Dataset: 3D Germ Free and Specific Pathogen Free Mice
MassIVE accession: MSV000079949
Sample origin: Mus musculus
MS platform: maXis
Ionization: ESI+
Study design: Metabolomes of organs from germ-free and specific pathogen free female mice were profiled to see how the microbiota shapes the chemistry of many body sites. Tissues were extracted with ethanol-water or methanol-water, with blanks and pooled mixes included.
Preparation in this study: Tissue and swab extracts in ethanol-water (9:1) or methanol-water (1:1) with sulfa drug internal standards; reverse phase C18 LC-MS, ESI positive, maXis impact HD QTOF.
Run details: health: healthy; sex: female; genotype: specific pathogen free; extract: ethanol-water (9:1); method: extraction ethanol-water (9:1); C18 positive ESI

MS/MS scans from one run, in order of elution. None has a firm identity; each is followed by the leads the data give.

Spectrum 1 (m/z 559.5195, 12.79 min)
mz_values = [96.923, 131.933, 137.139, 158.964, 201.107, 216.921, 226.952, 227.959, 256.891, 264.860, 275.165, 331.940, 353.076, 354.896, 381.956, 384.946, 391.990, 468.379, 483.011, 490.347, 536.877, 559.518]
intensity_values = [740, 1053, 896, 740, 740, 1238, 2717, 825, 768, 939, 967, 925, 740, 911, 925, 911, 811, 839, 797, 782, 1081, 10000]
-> Reads as inorganic or metal-containing ion. Confidence 0.65.

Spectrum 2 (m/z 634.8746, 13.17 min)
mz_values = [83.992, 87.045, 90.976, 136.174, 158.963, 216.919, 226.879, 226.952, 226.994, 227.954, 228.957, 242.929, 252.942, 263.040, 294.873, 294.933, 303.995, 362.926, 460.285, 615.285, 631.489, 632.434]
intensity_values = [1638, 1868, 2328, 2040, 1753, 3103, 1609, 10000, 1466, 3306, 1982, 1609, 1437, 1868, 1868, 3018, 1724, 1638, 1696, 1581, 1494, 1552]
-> Reads as inorganic or metal-containing ion. This scan alone may not settle the call. Confidence 0.77.

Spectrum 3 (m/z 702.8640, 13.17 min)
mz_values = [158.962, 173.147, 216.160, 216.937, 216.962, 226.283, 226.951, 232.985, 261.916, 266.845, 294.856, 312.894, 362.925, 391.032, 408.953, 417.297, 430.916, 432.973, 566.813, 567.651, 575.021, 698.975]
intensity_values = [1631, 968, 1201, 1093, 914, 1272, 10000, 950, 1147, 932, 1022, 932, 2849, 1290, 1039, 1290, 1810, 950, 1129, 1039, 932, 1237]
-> Reads as salt cluster ion (C10H6O16F6Na9+). This scan alone may not settle the call. Confidence 0.89.

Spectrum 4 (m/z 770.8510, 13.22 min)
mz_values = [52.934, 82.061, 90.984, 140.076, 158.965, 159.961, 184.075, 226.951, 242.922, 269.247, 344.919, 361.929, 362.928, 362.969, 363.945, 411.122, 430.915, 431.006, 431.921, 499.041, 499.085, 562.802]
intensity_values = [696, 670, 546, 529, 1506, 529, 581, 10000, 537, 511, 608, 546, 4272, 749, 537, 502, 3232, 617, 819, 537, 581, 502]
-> Reads as salt cluster ion (C11H7O18F6Na10+). This scan alone may not settle the call. Confidence 0.88.

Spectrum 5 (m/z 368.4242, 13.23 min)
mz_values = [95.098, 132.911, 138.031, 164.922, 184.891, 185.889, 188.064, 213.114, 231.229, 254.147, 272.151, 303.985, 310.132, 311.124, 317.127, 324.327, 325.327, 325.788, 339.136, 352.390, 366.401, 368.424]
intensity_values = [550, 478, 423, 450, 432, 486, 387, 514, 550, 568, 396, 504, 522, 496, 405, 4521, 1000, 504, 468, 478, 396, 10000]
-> Ion formula probably C25H54N+. This scan alone may not settle the call.
